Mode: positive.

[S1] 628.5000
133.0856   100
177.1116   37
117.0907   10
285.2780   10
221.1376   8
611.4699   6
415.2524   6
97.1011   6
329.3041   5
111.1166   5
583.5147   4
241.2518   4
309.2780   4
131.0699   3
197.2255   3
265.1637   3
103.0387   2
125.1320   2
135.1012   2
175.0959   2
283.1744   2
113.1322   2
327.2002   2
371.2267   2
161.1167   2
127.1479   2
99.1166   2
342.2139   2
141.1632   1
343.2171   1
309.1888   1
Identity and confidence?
C32H70NO10+; most likely C32H66O10 as [M+NH4]+. No structure assigned. Likely class: Organooxygen compounds. RT 1416 s.
Assigned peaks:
611.4699 C32H67O10+
415.2524 C18H39O10+
329.3041 C20H41O3+
285.2780 C18H37O2+
241.2518 C16H33O+
221.1376 C10H21O5+
177.1116 C8H17O4+
133.0856 C6H13O3+
117.0907 C6H13O2+
111.1166 C8H15+
97.1011 C7H13+
Structure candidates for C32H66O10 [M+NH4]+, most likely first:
CCCCCCCCCCCCCCOCCOCCOCCOCCOCCOCCOCCOCCOCCO, p=30%
none of these, p=70%

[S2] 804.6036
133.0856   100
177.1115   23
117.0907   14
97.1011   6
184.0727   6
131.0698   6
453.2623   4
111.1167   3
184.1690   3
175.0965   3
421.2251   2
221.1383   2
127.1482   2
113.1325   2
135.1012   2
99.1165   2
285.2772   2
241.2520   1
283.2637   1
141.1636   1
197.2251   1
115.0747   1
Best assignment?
[M+NH4]+ of C40H82O14; a weak lead is CCCCCCCCCCCCCCOCCOCCOCCOCCOCCOCCOCCOCCOCCOCCOCCOCCOCCO or something close to it. Likely class: Organooxygen compounds. RT 1357 s.
Assigned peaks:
177.1115 C8H17O4+
133.0856 C6H13O3+
131.0698 C6H11O3+
117.0907 C6H13O2+
97.1011 C7H13+
Structure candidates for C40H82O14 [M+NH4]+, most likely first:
CCCCCCCCCCCCCCOCCOCCOCCOCCOCCOCCOCCOCCOCCOCCOCCOCCOCCO, p=32%
none of these, p=68%

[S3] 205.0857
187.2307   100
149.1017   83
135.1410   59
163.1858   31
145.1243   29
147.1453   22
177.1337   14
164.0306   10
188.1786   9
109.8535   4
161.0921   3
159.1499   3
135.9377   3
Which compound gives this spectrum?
Ion formula C12H13O3+; adduct and structure open. This scan alone may not settle the call. Much of the strong signal is not assigned to this ion. RT 1368 s.

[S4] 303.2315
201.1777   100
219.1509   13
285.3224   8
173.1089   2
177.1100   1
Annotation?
Ion formula probably C20H31O2+. Much of the strong signal is not assigned to this ion. RT 1430 s.

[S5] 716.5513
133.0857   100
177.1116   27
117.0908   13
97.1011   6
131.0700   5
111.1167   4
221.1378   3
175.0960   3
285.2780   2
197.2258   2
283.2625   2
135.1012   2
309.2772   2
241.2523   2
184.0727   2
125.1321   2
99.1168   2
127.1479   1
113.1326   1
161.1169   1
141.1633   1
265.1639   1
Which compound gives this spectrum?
[M+NH4]+ of C36H74O12; a weak lead is CCCCCCCCCCCCCCOCCOCCOCCOCCOCCOCCOCCOCCOCCOCCOCCO or something close to it. Likely class: Organooxygen compounds. RT 1382 s.
Assigned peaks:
177.1116 C8H17O4+
133.0857 C6H13O3+
131.0700 C6H11O3+
117.0908 C6H13O2+
111.1167 C8H15+
97.1011 C7H13+
Structure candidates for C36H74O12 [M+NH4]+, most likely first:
CCCCCCCCCCCCCCOCCOCCOCCOCCOCCOCCOCCOCCOCCOCCOCCO, p=32%
none of these, p=68%

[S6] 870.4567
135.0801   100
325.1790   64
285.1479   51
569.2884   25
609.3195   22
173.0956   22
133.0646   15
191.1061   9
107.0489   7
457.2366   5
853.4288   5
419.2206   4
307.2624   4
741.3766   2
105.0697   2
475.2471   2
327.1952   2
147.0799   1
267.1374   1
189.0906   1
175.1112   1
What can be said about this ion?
C54H64NO9+; most likely C54H60O9 as [M+NH4]+. No structure assigned. Likely class: Benzene and substituted derivatives. RT 1363 s.
Assigned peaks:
853.4288 C54H61O9+
609.3195 C39H45O6+
569.2884 C36H41O6+
457.2366 C30H33O4+
419.2206 C27H31O4+
325.1790 C21H25O3+
307.2624 C20H35O2+
285.1479 C18H21O3+
191.1061 C12H15O2+
173.0956 C12H13O+
135.0801 C9H11O+
133.0646 C9H9O+
107.0489 C7H7O+
Structure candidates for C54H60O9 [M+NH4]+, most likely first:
CC1(C)c2ccc(cc2)OCC(O)COc2ccc(cc2)C(C)(C)c2ccc(cc2)OCC(O)COc2ccc(cc2)C(C)(C)c2ccc(cc2)OCC(O)COc2ccc1cc2, p=16%
CC(C)(c1ccc(O)cc1)c1ccc(OCC(O)COc2ccc(C(C)(C)c3ccc(OCC(O)COc4ccc(C(C)(C)c5ccc(OCC6CO6)cc5)cc4)cc3)cc2)cc1 (in silico), p=6%
C=C(C)c1ccccc1OCC(O)COc1ccc(C(C)(C)c2ccc(OCC(O)COc3ccc(C(C)(C)c4ccc(OCC(O)COc5ccccc5)cc4)cc3)cc2)cc1 (in silico), p=3%
none of these, p=75%

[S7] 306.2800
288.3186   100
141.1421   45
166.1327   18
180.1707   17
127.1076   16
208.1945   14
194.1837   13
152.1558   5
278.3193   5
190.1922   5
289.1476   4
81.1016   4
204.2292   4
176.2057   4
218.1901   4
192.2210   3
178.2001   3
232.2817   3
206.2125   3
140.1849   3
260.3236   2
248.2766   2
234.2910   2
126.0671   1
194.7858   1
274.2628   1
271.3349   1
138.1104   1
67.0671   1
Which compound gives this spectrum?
Ion formula C20H36NO+; adduct and structure open. This scan alone may not settle the call. Much of the strong signal is not assigned to this ion. RT 1374 s.

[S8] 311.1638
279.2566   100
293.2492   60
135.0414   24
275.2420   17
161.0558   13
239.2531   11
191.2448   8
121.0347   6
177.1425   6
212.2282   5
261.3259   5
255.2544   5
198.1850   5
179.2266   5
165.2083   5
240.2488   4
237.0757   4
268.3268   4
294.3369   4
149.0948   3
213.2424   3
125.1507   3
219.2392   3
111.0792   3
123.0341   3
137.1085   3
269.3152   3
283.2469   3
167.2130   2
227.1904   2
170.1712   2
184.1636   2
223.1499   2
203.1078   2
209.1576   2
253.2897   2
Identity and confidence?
Ion formula C20H23O3+; adduct and structure open. This scan alone may not settle the call. Much of the strong signal is not assigned to this ion. RT 1361 s.

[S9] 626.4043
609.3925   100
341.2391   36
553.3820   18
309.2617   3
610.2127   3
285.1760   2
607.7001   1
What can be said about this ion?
Ion formula C37H56NO7+; adduct and structure open. This scan alone may not settle the call. Much of the strong signal is not assigned to this ion. RT 1414 s.

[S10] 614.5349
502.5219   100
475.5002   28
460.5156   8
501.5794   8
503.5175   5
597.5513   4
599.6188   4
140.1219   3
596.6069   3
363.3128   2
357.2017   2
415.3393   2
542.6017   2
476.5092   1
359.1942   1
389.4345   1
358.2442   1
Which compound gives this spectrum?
Likely inorganic or metal-containing ion. RT 1423 s.

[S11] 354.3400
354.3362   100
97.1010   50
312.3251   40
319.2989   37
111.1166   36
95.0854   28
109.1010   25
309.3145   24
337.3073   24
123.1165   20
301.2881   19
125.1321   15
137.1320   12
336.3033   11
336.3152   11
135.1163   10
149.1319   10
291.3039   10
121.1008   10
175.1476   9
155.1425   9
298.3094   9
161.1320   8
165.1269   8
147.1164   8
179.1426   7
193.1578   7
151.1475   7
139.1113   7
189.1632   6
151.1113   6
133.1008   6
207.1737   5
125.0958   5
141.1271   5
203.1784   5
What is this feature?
Fragments with one fitting formula: 151.1475 C11H19+, 149.1319 C11H17+, 147.1164 C11H15+, 137.1320 C10H17+, 135.1163 C10H15+, 133.1008 C10H13+, 125.1321 C9H17+, 123.1165 C9H15+, 121.1008 C9H13+, 111.1166 C8H15+, 109.1010 C8H13+, 97.1010 C7H13+, 95.0854 C7H11+. No formula scored well. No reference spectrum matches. RT 1411 s.

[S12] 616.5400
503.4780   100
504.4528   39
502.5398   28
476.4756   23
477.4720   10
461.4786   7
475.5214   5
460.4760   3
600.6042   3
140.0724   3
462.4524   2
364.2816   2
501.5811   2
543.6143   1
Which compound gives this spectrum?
Likely inorganic or metal-containing ion. This scan alone may not settle the call. RT 1380 s.

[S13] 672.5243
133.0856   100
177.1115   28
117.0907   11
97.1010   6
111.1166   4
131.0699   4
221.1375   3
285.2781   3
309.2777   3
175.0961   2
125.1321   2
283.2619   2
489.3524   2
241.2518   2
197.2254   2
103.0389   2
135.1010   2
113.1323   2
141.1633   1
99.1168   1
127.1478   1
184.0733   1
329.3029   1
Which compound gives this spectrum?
[M+NH4]+ of C34H70O11; a weak lead is CCCCCCCCCCCCCCOCCOCCOCCOCCOCCOCCOCCOCCOCCOCCO or something close to it. Likely class: Organooxygen compounds. RT 1395 s.
Assigned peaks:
177.1115 C8H17O4+
133.0856 C6H13O3+
131.0699 C6H11O3+
117.0907 C6H13O2+
111.1166 C8H15+
97.1010 C7H13+
Structure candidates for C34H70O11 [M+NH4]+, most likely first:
CCCCCCCCCCCCCCOCCOCCOCCOCCOCCOCCOCCOCCOCCOCCO, p=30%
none of these, p=70%

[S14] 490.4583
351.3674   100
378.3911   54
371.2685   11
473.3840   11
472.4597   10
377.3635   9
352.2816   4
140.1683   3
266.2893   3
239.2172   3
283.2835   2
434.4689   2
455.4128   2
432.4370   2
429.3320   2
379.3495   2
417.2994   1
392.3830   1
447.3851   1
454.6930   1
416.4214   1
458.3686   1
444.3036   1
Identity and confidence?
Ion formula C28H56N7+; adduct and structure open. This scan alone may not settle the call. Much of the strong signal is not assigned to this ion. RT 1391 s.

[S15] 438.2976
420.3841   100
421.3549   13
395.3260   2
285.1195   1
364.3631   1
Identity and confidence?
Ion formula C21H45NO6P+; adduct and structure open. This scan alone may not settle the call. Much of the strong signal is not assigned to this ion. RT 1409 s.

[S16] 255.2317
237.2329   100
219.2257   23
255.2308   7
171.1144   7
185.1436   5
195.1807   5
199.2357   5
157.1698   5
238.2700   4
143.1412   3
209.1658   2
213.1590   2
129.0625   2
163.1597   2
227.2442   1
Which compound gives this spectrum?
Ion formula C16H31O2+; adduct and structure open. This scan alone may not settle the call. Much of the strong signal is not assigned to this ion. RT 1373 s.

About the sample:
Organism: Homo sapiens
Instrument: LTQ Orbitrap Velos
Preparation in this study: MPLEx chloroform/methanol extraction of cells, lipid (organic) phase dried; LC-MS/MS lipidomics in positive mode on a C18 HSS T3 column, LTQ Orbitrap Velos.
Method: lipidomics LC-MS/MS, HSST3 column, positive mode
Treatment: icMERS-CoV infection
Time: 12 h
Material: primary lung fibroblasts
Project: Primary human fibroblasts Lipidome response to an icMERS coronavirus (GNPS)
Keywords: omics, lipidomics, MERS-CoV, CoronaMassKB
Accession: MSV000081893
